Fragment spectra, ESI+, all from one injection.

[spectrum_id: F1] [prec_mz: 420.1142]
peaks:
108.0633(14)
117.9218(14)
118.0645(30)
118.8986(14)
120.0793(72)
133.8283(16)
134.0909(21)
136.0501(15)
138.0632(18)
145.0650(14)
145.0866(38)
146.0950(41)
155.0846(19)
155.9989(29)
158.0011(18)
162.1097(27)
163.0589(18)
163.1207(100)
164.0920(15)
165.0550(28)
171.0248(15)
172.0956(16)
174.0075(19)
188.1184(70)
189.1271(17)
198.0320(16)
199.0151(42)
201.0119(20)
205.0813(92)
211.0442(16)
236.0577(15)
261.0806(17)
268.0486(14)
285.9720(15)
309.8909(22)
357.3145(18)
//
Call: Tentative formulas, best first: C20H17F3N3O4+ 0.89. Under C20H17F3N3O4+: assigned ions: 146.0950 C10H12N+, 145.0866 C7H13O3+, 136.0501 C6H6N3O+, 118.0645 C8H8N+, 108.0633 C4H8F2N+. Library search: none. Retention 4.2 min.

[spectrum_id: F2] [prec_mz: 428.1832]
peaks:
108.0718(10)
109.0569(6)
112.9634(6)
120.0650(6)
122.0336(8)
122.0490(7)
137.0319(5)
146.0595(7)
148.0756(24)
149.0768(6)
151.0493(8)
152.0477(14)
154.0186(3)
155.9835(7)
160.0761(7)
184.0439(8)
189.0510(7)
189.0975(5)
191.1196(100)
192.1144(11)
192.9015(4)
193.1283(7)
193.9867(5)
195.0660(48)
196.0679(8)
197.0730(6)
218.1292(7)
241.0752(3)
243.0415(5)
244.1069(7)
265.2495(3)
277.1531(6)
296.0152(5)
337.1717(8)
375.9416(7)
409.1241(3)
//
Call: Ion formula probably C22H26N3O6+. Retention 3.9 min.
Fragment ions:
120.0650 = C4H10NO3+
122.0336 = C5H4N3O+
146.0595 = C9H8NO+
148.0756 = C9H10NO+
151.0493 = C7H7N2O2+
160.0761 = C10H10NO+
189.0510 = C6H9N2O5+
191.1196 = C11H15N2O+
192.1144 = C10H14N3O+
195.0660 = C10H11O4+
218.1292 = C12H16N3O+
243.0415 = C12H7N2O4+
244.1069 = C13H14N3O2+
Ranked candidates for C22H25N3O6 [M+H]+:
COC(=O)c1cc(OC)c(OC)cc1NC(=O)N1CC2CC(C1)c1cccc(=O)n1C2 0.10
none of these 0.90

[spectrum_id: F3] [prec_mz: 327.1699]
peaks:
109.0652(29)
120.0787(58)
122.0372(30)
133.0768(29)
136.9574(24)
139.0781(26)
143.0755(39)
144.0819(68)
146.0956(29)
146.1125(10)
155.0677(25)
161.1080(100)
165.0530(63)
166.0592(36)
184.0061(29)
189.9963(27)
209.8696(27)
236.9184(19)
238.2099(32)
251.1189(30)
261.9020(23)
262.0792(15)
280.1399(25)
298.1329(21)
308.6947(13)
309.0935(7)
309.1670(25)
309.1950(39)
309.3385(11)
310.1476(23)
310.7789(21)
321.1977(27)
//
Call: C19H23N2O3+; most likely C19H22N2O3 as [M+H]+. No structure assigned. Retention 3.9 min.

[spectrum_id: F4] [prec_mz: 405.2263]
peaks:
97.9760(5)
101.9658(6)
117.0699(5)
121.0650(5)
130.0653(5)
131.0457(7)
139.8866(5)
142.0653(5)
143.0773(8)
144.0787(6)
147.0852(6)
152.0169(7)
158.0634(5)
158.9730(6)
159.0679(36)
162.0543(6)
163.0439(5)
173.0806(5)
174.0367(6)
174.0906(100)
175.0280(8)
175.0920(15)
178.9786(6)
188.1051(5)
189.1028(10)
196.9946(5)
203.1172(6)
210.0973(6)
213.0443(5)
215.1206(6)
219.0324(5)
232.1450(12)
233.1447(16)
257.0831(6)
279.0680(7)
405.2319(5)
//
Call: Ion formula probably C24H29N4O2+. This ion alone may not settle the call. Retention 4.3 min.
Fragment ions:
117.0699 = C9H9+
121.0650 = C8H9O+
130.0653 = C9H8N+
142.0653 = C10H8N+
144.0787 = C5H10N3O2+
159.0679 = C8H7N4+
162.0543 = C9H8NO2+
173.0806 = C9H9N4+
189.1028 = C11H13N2O+
203.1172 = C12H15N2O+
215.1206 = C13H15N2O+
232.1450 = C13H18N3O+
405.2319 = C24H29N4O2+ (precursor)

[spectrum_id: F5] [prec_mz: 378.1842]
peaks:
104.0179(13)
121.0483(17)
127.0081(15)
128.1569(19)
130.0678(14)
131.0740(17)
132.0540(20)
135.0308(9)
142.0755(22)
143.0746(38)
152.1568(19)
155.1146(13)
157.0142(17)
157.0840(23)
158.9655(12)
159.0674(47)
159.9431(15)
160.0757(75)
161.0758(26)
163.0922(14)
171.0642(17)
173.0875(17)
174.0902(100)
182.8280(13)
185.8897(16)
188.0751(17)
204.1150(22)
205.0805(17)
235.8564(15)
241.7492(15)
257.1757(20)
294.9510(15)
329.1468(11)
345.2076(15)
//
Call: Tentative formulas, best first: C19H28N3O3S+ 0.08. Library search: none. Retention 4.1 min.

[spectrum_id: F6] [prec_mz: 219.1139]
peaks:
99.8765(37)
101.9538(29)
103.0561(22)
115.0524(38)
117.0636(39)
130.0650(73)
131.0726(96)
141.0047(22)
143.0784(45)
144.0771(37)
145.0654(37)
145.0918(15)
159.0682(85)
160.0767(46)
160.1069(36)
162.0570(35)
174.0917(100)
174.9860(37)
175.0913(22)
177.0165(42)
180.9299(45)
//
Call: C12H15N2O2+; most likely C12H14N2O2 as [M+H]+. No structure assigned. Class: Indoles and derivatives. Retention 3.9 min.
Fragment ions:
103.0561 = C8H7+
115.0524 = C4H7N2O2+
130.0650 = C9H8N+ loss of C3H7NO2
145.0654 = C10H9O+ loss of C2H6N2O
160.0767 = C10H10NO+ loss of C2H5NO
162.0570 = C9H8NO2+ loss of C3H7N
174.0917 = C11H12NO+ loss of CH3NO

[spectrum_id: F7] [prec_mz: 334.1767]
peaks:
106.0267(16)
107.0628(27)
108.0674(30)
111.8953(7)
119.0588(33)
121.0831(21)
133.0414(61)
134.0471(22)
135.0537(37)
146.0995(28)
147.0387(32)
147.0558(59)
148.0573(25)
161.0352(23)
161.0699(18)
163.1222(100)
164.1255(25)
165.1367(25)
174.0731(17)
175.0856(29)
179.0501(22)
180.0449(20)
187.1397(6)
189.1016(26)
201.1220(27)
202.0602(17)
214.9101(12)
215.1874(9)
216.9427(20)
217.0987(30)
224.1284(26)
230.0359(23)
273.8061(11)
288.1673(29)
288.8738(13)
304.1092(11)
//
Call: Ion formula probably C17H24N3O4+. Retention 4.2 min.
Fragment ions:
108.0674 = C3H10NO3+
133.0414 = C7H5N2O+
147.0387 = C4H7N2O4+
147.0558 = C8H7N2O+
161.0352 = C8H5N2O2+
161.0699 = C9H9N2O+
163.1222 = C10H15N2+
175.0856 = C10H11N2O+
179.0501 = C13H7O+
189.1016 = C11H13N2O+
201.1220 = C9H17N2O3+
202.0602 = C10H8N3O2+
217.0987 = C12H13N2O2+
224.1284 = C12H18NO3+
Ranked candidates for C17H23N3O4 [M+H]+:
CC(C)C(NC(=O)N1c2ccccc2NC(=O)C1C(C)C)C(=O)O 0.20
none of these 0.80

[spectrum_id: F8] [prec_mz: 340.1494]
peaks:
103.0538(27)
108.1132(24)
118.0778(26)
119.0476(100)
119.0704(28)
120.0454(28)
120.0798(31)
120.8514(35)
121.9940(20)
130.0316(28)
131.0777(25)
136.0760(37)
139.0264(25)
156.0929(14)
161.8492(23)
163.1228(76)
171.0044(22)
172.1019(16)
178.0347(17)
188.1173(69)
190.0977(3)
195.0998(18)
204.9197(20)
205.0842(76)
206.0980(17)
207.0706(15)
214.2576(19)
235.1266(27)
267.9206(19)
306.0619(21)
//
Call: Ion formula probably C20H22NO4+. This scan alone may not settle the call. Much of the strong signal is not assigned to this ion. Retention 4.0 min.

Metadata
Mass spectrometer: maXis
Run type: standard
Method: Bruker maXis qTOF, positive ESI, C18 reversed phase LC-MS/MS
Material: natural product library compound MLS001141300
Data set: NIH Natural Products Library
Accession: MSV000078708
